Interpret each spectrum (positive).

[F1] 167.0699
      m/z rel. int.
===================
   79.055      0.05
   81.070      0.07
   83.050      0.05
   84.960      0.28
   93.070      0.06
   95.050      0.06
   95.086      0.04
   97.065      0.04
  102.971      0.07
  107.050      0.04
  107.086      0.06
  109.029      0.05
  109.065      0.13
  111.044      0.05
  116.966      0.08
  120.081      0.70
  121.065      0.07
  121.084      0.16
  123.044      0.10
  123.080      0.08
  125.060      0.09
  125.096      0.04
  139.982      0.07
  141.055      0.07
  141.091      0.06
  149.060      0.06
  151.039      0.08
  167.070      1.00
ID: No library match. Formula: undetermined. Losses from the precursor: C2H2O to 125.060. Fragments with one fitting formula: 141.055 C7H9O3+, 125.060 C7H9O2+, 123.044 C7H7O2+, 121.065 C8H9O+, 111.044 C6H7O2+, 109.065 C7H9O+, 109.029 C6H5O2+, 107.086 C8H11+, 107.050 C7H7O+, 97.065 C6H9O+, 95.086 C7H11+, 95.050 C6H7O+, 93.070 C7H9+, 83.050 C5H7O+, 81.070 C6H9+, 79.055 C6H7+. Retention 0.7 min.

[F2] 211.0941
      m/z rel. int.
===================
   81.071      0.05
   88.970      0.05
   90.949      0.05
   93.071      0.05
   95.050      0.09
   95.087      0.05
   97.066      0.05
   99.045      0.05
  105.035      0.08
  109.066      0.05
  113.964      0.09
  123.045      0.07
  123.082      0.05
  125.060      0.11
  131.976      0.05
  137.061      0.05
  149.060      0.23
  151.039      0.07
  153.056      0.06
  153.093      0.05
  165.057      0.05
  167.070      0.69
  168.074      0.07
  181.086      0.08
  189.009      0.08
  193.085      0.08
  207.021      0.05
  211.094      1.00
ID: Best ion formula, uncertain: C9H16NaO4+. This scan alone may not settle the call. Retention 0.7 min.

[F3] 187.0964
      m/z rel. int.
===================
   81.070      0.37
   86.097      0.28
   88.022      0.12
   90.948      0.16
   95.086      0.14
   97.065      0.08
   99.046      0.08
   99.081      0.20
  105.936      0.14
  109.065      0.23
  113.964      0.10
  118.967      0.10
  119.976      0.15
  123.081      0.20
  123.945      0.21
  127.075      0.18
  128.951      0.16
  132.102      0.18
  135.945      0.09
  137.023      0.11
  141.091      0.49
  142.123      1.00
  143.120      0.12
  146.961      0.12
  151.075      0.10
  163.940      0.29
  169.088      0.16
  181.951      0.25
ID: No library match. Formula: undetermined. Losses from the precursor: CH2O2 to 141.091, C2H4O2 to 127.075. Fragments with one fitting formula: 141.091 C8H13O2+, 127.075 C7H11O2+, 109.065 C7H9O+, 99.081 C6H11O+, 97.065 C6H9O+, 95.086 C7H11+, 81.070 C6H9+. Retention 0.7 min.

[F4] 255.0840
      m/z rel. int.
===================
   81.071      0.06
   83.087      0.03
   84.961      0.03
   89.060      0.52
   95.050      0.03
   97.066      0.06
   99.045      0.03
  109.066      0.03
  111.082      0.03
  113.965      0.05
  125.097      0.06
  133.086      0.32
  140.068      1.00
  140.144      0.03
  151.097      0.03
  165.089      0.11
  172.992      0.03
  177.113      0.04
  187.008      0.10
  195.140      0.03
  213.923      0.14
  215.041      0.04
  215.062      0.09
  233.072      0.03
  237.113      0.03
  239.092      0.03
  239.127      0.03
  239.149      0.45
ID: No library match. Formula: undetermined. Fragments with one fitting formula: 133.086 C6H13O3+, 89.060 C4H9O2+. Commonly read as 133.086 (polyethylene glycol unit), 89.060 (polyethylene glycol unit), though other structures fit. Retention 0.7 min.

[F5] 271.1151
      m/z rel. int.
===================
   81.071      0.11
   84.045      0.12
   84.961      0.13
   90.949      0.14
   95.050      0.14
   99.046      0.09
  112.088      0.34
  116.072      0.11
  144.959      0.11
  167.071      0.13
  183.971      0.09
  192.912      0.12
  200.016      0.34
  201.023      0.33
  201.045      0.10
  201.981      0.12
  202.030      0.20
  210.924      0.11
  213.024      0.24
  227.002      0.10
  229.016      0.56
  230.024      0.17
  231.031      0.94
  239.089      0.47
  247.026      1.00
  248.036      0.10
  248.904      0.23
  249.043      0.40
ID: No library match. Formula: undetermined. Losses from the precursor: CH4O to 239.089. Retention 0.7 min.

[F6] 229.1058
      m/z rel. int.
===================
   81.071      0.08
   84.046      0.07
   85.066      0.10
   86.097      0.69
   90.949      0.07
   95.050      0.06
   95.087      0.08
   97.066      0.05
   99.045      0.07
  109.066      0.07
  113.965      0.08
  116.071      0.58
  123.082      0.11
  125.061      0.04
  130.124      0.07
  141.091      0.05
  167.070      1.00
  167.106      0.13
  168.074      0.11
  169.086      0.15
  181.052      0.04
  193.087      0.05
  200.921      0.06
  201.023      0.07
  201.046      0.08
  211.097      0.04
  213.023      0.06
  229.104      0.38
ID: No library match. Formula: undetermined. Losses from the precursor: C2H4O2 to 169.086. Fragments with one fitting formula: 86.097 C5H12N+. Commonly read as 86.097 (leucine or isoleucine immonium), though other structures fit. Retention 0.7 min.

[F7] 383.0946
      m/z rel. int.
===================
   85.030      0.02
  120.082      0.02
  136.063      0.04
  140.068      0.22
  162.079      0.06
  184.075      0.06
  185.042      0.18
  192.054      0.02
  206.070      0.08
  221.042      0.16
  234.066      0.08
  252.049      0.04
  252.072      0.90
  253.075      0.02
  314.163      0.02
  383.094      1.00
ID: Best ion formula, uncertain: C15H20NaO10+. Retention 0.8 min.

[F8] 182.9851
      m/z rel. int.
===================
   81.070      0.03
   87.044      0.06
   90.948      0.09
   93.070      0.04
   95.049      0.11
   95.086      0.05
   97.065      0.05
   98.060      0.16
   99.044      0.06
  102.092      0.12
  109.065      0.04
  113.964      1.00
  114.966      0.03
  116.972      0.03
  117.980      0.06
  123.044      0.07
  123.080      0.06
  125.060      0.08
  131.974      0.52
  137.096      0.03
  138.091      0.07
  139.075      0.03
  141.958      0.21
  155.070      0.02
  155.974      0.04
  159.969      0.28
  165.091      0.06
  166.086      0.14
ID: Reads as iron adduct ion (FeC5H7N2O2+). This scan alone may not settle the call. Confidence 0.92. Retention 0.8 min.

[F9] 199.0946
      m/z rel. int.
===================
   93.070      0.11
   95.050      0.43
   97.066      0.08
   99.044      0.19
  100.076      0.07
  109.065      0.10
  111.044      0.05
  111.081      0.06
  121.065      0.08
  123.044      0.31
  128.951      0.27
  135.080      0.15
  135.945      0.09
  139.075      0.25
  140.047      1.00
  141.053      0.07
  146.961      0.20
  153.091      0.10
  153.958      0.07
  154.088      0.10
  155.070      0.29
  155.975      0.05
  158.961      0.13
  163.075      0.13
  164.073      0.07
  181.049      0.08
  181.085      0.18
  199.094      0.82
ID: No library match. Formula: undetermined. Losses from the precursor: H2O to 181.085. Fragments with one fitting formula: 135.080 C9H11O+, 123.044 C7H7O2+, 121.065 C8H9O+. Retention 0.8 min.

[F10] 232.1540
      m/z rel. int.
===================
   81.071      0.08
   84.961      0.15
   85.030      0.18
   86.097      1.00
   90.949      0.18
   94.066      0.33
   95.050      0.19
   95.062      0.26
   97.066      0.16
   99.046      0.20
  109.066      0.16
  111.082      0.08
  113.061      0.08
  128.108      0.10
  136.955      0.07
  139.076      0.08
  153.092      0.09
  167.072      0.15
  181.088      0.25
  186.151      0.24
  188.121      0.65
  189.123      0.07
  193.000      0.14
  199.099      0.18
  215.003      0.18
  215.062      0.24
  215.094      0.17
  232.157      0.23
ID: Ion formula C11H22NO4+; adduct and structure open. Retention 0.8 min.

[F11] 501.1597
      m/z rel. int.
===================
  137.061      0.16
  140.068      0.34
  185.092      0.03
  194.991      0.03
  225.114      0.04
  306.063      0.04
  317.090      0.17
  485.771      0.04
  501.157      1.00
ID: Best ion formula, uncertain: C20H30NaO13+. This scan alone may not settle the call. Retention 0.8 min.

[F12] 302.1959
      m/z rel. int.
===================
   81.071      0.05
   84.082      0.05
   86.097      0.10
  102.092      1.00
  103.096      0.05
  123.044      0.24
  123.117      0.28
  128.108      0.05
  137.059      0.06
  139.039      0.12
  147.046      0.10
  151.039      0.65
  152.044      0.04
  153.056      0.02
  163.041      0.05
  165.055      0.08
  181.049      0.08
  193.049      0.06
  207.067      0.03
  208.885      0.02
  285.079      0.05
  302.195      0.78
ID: Tentatively CC1(C)CC(OC(=O)CCC(=O)O)CC(C)(C)N1CCO (C15H27NO5, [M+H]+). Confidence 0.70. Retention 0.8 min.
Peak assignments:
m/z 86.097 C5H12N+
m/z 102.092 C5H12NO+
m/z 123.044 C7H7O2+
m/z 123.117 C9H15+
m/z 137.059 C8H9O2+
m/z 139.039 C7H7O3+
m/z 151.039 C8H7O3+
m/z 165.055 C9H9O3+
m/z 302.195 precursor
Structure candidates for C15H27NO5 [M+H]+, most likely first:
CC1(C)CC(OC(=O)CCC(=O)O)CC(C)(C)N1CCO (0.70)
none of these (0.30)

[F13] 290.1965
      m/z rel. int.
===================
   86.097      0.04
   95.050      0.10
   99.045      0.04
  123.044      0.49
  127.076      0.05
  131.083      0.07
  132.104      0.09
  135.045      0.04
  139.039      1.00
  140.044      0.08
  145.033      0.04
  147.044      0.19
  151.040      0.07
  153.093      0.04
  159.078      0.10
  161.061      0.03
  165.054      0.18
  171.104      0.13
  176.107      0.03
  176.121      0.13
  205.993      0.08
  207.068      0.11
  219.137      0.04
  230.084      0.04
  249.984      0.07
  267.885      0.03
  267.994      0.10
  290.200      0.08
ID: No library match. Formula: undetermined. Retention 0.8 min.

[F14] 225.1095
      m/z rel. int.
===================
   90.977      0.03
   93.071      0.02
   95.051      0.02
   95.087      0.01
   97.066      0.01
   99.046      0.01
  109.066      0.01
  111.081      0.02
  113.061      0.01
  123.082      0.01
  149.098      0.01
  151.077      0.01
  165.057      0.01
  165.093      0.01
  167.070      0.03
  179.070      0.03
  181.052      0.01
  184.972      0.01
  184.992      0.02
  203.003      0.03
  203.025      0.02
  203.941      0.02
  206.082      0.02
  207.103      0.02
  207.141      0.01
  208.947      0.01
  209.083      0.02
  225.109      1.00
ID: Best ion formula, uncertain: C10H18NaO4+. This scan alone may not settle the call. Retention 0.8 min.

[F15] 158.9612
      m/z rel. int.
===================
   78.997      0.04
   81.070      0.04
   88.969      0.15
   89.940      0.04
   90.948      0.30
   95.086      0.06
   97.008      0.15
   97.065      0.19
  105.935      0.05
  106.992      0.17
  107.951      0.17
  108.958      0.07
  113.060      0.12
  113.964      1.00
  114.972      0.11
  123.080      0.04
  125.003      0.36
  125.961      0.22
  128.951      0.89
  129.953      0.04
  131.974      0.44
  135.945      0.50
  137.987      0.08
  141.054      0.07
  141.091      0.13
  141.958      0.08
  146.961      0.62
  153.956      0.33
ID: Reads as inorganic or metal-containing ion. Confidence 0.80. Retention 0.9 min.

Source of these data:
Listed for the study as a whole: Homo sapiens, environmental samples
Mass spectrometer: Orbitrap (Q-Exactive)
Study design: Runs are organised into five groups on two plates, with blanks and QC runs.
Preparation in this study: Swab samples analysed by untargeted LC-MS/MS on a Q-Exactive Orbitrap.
This injection: material: swab
